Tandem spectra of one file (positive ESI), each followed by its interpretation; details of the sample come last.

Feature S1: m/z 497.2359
[95.0872, 7] C7H11+
[107.0868, 5] C8H11+
[119.0855, 8] C9H11+
[133.1002, 6]
[175.1496, 17] C13H19+
[375.2115, 5] C20H32NaO5+
[435.2358, 18] C22H36NaO7+ loss of CH2O3
[437.2141, 21] C21H34NaO8+ loss of C2H4O2
[495.2562, 69]
[497.2358, 100] precursor
Annotation: Ion formula probably C23H38NaO10+. A better scan would help confirm this. Elutes at 3.8 min.

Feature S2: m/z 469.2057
[91.0541, 7] C7H7+
[105.0706, 7] C8H9+
[119.0866, 7] C9H11+
[147.1175, 23] C11H15+
[347.1845, 5]
[407.2060, 13] C20H32NaO7+ loss of CH2O3
[409.1831, 26] C19H30NaO8+ loss of C2H4O2
[410.1855, 5]
[467.2235, 36]
[469.2063, 100] precursor
Annotation: Ion formula probably C21H34NaO10+. Another ion of the same compound would help confirm this. Elutes at 3.4 min.

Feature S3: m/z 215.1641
[81.0696, 20] C6H9+
[83.0854, 19] C6H11+
[95.0858, 21] C7H11+
[97.1008, 29] C7H13+
[133.1026, 17] C10H13+ loss of C2H10O3
[137.1314, 33] C10H17+ loss of C2H6O3
[155.1077, 18] C9H15O2+ loss of C3H8O
[161.1347, 100]
[179.1430, 45] C12H19O+ loss of 2 H2O
[197.1544, 81] C12H21O2+ loss of H2O
Annotation: Ion C12H23O3+, likely [M+H]+ of C12H22O3; structure open. Elutes at 3.9 min.

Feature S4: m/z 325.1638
[81.0689, 13]
[123.1178, 12] C9H15+
[129.0197, 8] C5H5O4+
[144.0934, 13]
[208.1348, 8]
[265.1398, 23] C13H22NaO4+ loss of C2H4O2
[266.1474, 17]
[283.1652, 8]
[323.1801, 15]
[325.1627, 100] precursor
Annotation: Ion formula probably C15H26NaO6+. A better scan would help confirm this. Elutes at 3.5 min.

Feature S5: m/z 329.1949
[81.0702, 63] C6H9+
[91.0548, 38] C7H7+
[93.0705, 100] C7H9+
[95.0909, 37]
[107.0862, 40] C8H11+
[133.0991, 39]
[147.1160, 35] C11H15+
[149.1317, 89] C11H17+
[189.1627, 32] C14H21+
[327.2684, 34]
Annotation: Ion C17H29O6+, likely [M+H]+ of C17H28O6; structure open. A better scan would help confirm this. Elutes at 3.6 min.

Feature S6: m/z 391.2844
[149.1325, 15] C11H17+
[215.1792, 14] C16H23+
[309.2573, 21] C23H33+ loss of CH6O4
[327.2681, 55] C23H35O+ loss of CH2O2 + H2O
[328.2721, 10]
[337.2526, 24] C24H33O+ loss of 3 H2O
[355.2632, 100] C24H35O2+ loss of 2 H2O
[356.2668, 19]
[373.2736, 79] C24H37O3+ loss of H2O
[374.2762, 16]
Annotation: Tentatively 12-Ketolithocholic acid, CC(CCC(=O)O)C1CCC2C3CCC4CC(O)CCC4(C)C3CC(=O)C12C (C24H38O4, [M+H]+). Likely class: Steroids and steroid derivatives. Elutes at 3.6 min.
Ranked candidates for C24H38O4 [M+H]+: 12-Ketolithocholic acid, CC(CCC(=O)O)C1CCC2C3CCC4CC(O)CCC4(C)C3CC(=O)C12C, p=0.59 | CC(CCC(=O)O)C1CCC2C3CCC4CCCCC4(C)C3C(=O)C(O)C12C, p=0.07 | 3beta-Hydroxy-11-oxo-5beta-cholan-24-oic Acid, CC(CCC(=O)O)C1CCC2C3CCC4CC(O)CCC4(C)C3C(=O)CC12C, p=0.04 | 3a,7k-chenodeoxy-cholic-acid, CC(CCC(=O)O)C1CCC2C3C(=O)CC4CC(O)CCC4(C)C3CCC12C, p=0.04 | 7beta-Hydroxy-12-oxo-5beta-cholan-24-oic Acid, CC(CCC(=O)O)C1CCC2C3C(O)CC4CCCCC4(C)C3CC(=O)C12C, p=0.04 | none of these, p=0.22

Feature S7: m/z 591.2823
[118.0654, 39] C8H8N+
[146.0603, 100] C9H8NO+
[180.1367, 20]
[203.0815, 50] C11H11N2O2+
[208.1333, 39] C12H18NO2+
[236.1071, 25] C16H14NO+
[282.1126, 21] C17H16NO3+
[339.1346, 26]
[384.1564, 35]
[591.2829, 25] precursor
Annotation: Ion formula probably C32H39N4O7+. Elutes at 3.4 min.

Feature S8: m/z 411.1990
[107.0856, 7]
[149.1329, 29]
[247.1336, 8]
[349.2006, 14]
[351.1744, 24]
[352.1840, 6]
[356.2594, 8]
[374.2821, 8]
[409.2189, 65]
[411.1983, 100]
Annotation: Ion formula C19H32NaO8+; adduct and structure open. A better scan would help confirm this. Elutes at 3.7 min.

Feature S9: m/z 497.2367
[91.0552, 4] C7H7+
[119.0853, 6] C9H11+
[133.1013, 5] C10H13+
[147.1180, 3] C11H15+
[175.1489, 16] C13H19+
[377.1883, 3]
[437.2173, 21]
[438.2193, 6]
[495.2581, 12]
[497.2374, 100] precursor
Annotation: Ion formula probably C23H38NaO10+. Elutes at 3.8 min.

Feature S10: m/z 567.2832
[118.0664, 38] C8H8N+
[146.0601, 100] C9H8NO+
[184.1338, 55] C10H18NO2+
[203.0839, 73]
[223.0761, 19] C15H11O2+
[236.1071, 33] C16H14NO+
[329.1853, 29]
[339.1347, 29] C19H19N2O4+
[384.1562, 40] C20H22N3O5+
[567.2850, 27] precursor
Annotation: Ion formula probably C30H39N4O7+. Elutes at 3.4 min.

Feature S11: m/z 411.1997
[107.0856, 7] C8H11+
[119.0852, 6] C9H11+
[149.1324, 35] C11H17+
[150.1381, 6]
[329.1900, 6] C15H30NaO6+ loss of C4H2O2
[349.1948, 8] C18H30NaO5+ loss of CH2O3
[351.1771, 34] C17H28NaO6+ loss of C2H4O2
[352.1800, 8]
[409.2190, 50]
[411.1972, 100] precursor
Annotation: Ion C19H32NaO8+, likely [M+Na]+ of C19H32O8; structure open. Elutes at 3.7 min.

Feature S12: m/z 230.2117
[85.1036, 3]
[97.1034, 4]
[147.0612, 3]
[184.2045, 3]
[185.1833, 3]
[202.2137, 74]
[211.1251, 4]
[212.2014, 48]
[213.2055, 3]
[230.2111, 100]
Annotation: Ion formula C13H28NO2+; adduct and structure open. A better scan would help confirm this. Elutes at 3.8 min.

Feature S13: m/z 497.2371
[119.0856, 7] C9H11+
[133.1018, 9] C10H13+
[175.1478, 17]
[176.1499, 3]
[377.1906, 5] C19H30NaO6+
[435.2385, 4] C22H36NaO7+ loss of CH2O3
[437.2133, 20] C21H34NaO8+ loss of C2H4O2
[438.2202, 3]
[495.2564, 16]
[497.2360, 100] precursor
Annotation: Ion formula probably C23H38NaO10+. Elutes at 3.8 min.

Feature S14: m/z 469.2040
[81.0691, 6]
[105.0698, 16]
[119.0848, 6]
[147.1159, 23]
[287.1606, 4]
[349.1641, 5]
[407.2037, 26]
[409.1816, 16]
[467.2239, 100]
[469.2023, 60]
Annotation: Ion formula probably C21H34NaO10+. Another ion of the same compound would help confirm this. Elutes at 3.4 min.

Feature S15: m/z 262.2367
[88.0817, 31]
[181.1605, 25] C12H21O+ loss of C2H11NO2
[183.1737, 47] C12H23O+ loss of C2H9NO2
[184.2020, 23]
[185.1087, 21]
[186.1840, 20] C11H24NO+ loss of C3H8O2
[214.2149, 89] C13H28NO+ loss of CH4O2
[215.2248, 36]
[220.1990, 20]
[262.2386, 100] precursor
Annotation: Ion formula probably C14H32NO3+. A better scan would help confirm this. Elutes at 3.5 min.

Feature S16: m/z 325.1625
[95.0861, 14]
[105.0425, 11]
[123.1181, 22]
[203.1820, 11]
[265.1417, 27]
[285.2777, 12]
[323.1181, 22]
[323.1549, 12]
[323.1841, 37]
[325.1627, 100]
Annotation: Neutral losses: C2H4O2 to 265.1417. By mass alone: 123.1181 C9H15+. No formula scored well. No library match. Elutes at 3.5 min.

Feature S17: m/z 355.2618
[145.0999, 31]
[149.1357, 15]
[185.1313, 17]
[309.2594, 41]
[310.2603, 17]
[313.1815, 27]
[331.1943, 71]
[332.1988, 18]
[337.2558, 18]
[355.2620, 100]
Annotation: Ion formula probably C24H35O2+. Elutes at 3.7 min.

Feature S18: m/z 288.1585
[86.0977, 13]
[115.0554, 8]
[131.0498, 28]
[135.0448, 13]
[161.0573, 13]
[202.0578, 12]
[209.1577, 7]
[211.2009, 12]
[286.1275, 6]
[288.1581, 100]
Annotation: Ion C17H22NO3+, likely [M+H]+ of C17H21NO3; structure open. Elutes at 3.7 min.

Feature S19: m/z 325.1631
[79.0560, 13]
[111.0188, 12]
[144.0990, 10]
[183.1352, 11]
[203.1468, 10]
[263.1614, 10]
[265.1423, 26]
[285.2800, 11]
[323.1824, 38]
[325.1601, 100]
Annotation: Ion formula probably C15H26NaO6+. A better scan would help confirm this. Elutes at 3.5 min.

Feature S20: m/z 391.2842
[145.0993, 25]
[161.1325, 21] C12H17+
[213.1653, 23] C16H21+
[215.1804, 75] C16H23+
[327.2697, 100] C23H35O+ loss of CH2O2 + H2O
[337.2520, 25] C24H33O+ loss of 3 H2O
[355.2635, 75] C24H35O2+ loss of 2 H2O
[373.2695, 85]
[374.2763, 26]
[389.2690, 35]
Annotation: Ion C24H39O4+, likely [M+H]+ of C24H38O4; structure open. Likely class: Steroids and steroid derivatives. Elutes at 3.6 min.
Ranked candidates for C24H38O4 [M+H]+: 12-Ketolithocholic acid, CC(CCC(=O)O)C1CCC2C3CCC4CC(O)CCC4(C)C3CC(=O)C12C, p=0.13 | 3beta-Hydroxy-11-oxo-5beta-cholan-24-oic Acid, CC(CCC(=O)O)C1CCC2C3CCC4CC(O)CCC4(C)C3C(=O)CC12C, p=0.07 | none of these, p=0.80

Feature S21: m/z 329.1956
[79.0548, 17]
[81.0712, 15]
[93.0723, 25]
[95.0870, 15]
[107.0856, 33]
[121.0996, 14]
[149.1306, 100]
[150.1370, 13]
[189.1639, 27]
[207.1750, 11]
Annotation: Ion C17H29O6+, likely [M+H]+ of C17H28O6; structure open. Some main peaks are unassigned, so the spectrum may be mixed. Elutes at 3.7 min.

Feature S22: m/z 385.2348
[83.0489, 18] C5H7O+
[97.0629, 24]
[131.0861, 17] C10H11+
[145.1001, 18] C11H13+
[147.1171, 20] C11H15+
[213.1264, 34] C15H17O+
[323.2339, 19] C23H31O+ loss of CH2O3
[343.1357, 21]
[369.2417, 34]
[385.2354, 100] precursor
Annotation: Ion C24H33O4+, likely [M+H]+ of C24H32O4; structure open. A better scan would help confirm this. Elutes at 3.4 min.
Ranked candidates for C24H32O4 [M+H]+: CC(=O)C1(CCC(=O)O)CCC2C3C=CC4=CC(=O)CCC4(C)C3CCC21C, p=0.15 | CC12CCC(=O)C=C1C=CC1C2CCC2(C)C1C1CCC1C2(O)CCC(=O)O, p=0.05 | CC12CC3(CC3)C(=O)C=C1C=CC1C2CCC2(C)C1CCC2(O)CCC(=O)O, p=0.03 | none of these, p=0.77

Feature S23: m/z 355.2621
[91.0539, 22] C7H7+
[105.0713, 23] C8H9+
[145.1016, 44] C11H13+
[185.0276, 16]
[185.1320, 17] C14H17+
[309.2572, 74] C23H33+ loss of CH2O2
[310.2644, 17]
[313.1840, 30]
[331.1895, 65]
[355.2607, 100] precursor
Annotation: Ion formula probably C24H35O2+. Elutes at 3.7 min.

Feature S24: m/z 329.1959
[79.0548, 10] C6H7+
[81.0706, 8] C6H9+
[93.0697, 18] C7H9+
[107.0851, 26] C8H11+
[109.1012, 5] C8H13+
[121.1014, 14] C9H13+
[147.1173, 4] C11H15+
[149.1324, 100] C11H17+
[150.1366, 10]
[189.1611, 13]
Annotation: Ion C17H29O6+, likely [M+H]+ of C17H28O6; structure open. Elutes at 3.7 min.

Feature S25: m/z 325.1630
[81.0701, 8] C6H9+
[121.1021, 8] C9H13+
[123.1179, 20] C9H15+
[143.0839, 7]
[147.1161, 9]
[205.1620, 6]
[263.1627, 9] C14H24NaO3+ loss of CH2O3
[265.1393, 11] C13H22NaO4+ loss of C2H4O2
[323.1807, 39]
[325.1630, 100] precursor
Annotation: Ion formula probably C15H26NaO6+. A better scan would help confirm this. Elutes at 3.5 min.

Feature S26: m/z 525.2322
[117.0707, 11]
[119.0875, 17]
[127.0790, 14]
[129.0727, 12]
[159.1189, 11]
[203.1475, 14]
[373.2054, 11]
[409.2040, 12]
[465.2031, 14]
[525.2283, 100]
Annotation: Ion formula probably C24H38NaO11+. A better scan would help confirm this. Elutes at 3.4 min.

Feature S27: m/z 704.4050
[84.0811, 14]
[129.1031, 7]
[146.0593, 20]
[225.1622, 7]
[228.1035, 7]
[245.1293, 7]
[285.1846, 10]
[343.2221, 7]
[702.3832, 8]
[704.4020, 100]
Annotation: By mass alone: 84.0811 C5H10N+. Commonly read as 84.0811 (lysine or pipecolate immonium), though other structures fit. No formula scored well. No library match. Elutes at 3.9 min.

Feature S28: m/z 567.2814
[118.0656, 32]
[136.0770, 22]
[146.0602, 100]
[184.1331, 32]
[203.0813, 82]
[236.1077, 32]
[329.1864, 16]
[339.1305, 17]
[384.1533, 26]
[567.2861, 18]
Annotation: Tentative formulas, best first: C30H39N4O7+ 0.15. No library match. Elutes at 3.4 min.

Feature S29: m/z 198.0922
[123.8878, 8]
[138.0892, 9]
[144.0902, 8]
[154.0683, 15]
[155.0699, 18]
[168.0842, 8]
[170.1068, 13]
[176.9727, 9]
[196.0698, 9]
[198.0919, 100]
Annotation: Ion formula C13H12NO+; adduct and structure open. A better scan would help confirm this. Elutes at 3.5 min.

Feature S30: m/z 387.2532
[109.0646, 16] C7H9O+
[123.0801, 11] C8H11O+
[147.1165, 21] C11H15+
[209.1347, 11] C16H17+
[323.2357, 53] C23H31O+ loss of CH2O2 + H2O
[351.2292, 27] C24H31O2+ loss of 2 H2O
[369.2413, 100] C24H33O3+ loss of H2O
[370.2460, 21]
[385.2377, 36]
[387.2510, 45] precursor
Annotation: Ion formula C24H35O4+; adduct and structure open. A better scan would help confirm this. Elutes at 3.5 min.
Ranked candidates for C24H34O4 [M+H]+: 3,12-Dioxo-5beta-chol-14-en-24-oic Acid, CC(CCC(=O)O)C1CC=C2C3CCC4CC(=O)CCC4(C)C3CC(=O)C21C, p=0.07 | 3,12-Dioxochol-4-en-24-oic Acid, CC(CCC(=O)O)C1CCC2C3CCC4=CC(=O)CCC4(C)C3CC(=O)C12C, p=0.07 | 7,12-Dioxochol-5-en-24-oic Acid, CC(CCC(=O)O)C1CCC2C3C(=O)C=C4CCCCC4(C)C3CC(=O)C12C, p=0.05 | 1,7-Dioxo-5beta-chol-2-en-24-oic acid, CC(CCC(=O)O)C1CCC2C3C(=O)CC4CC=CC(=O)C4(C)C3CCC12C, p=0.04 | 3,12-Dioxo-5beta-chol-8(14)-en-24-oic Acid, CC(CCC(=O)O)C1CCC2=C3CCC4CC(=O)CCC4(C)C3CC(=O)C21C, p=0.04 | none of these, p=0.73

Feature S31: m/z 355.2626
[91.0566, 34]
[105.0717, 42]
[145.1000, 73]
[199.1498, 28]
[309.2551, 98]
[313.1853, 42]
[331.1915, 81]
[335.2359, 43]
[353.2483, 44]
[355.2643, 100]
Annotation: Ion formula probably C24H35O2+. Elutes at 3.7 min.

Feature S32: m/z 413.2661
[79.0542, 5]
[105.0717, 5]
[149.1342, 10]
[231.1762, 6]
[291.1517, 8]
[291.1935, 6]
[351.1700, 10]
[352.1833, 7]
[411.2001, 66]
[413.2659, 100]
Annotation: Ion formula probably C24H38NaO4+. A better scan would help confirm this. Elutes at 3.6 min.

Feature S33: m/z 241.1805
[81.0708, 33] C6H9+
[95.0847, 5] C7H11+
[97.1019, 3] C7H13+
[107.0849, 4] C8H11+
[121.1006, 4] C9H13+
[123.1170, 33] C9H15+
[125.0981, 4] C8H13O+
[141.1272, 26] C9H17O+
[181.1589, 35] C12H21O+ loss of C2H4O2
[241.1801, 100] precursor
Annotation: Ion C14H25O3+, likely [M+H]+ of C14H24O3; structure open. Elutes at 3.6 min.
Ranked candidates for C14H24O3 [M+H]+: CCCCCCCCC(=O)CC1CCC(=O)O1 (in silico), p=0.19 | none of these, p=0.81

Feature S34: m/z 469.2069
[81.0716, 4] C6H9+
[91.0540, 5] C7H7+
[119.0869, 13] C9H11+
[147.1184, 13] C11H15+
[349.1671, 5] C19H25O6+
[407.2077, 5] C20H32NaO7+ loss of CH2O3
[409.1866, 21]
[466.2136, 4]
[467.2269, 45]
[469.2055, 100] precursor
Annotation: Ion formula probably C21H34NaO10+. Another ion of the same compound would help confirm this. Elutes at 3.4 min.

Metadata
Sample origin: Homo sapiens
Acquired on: maXis
Material: feces (swab extract)
Extract: 90% ethanol
Method: RP C18 LC-MS/MS positive, maXis qTOF
Dataset: AMG 500 antibiotics 09222016
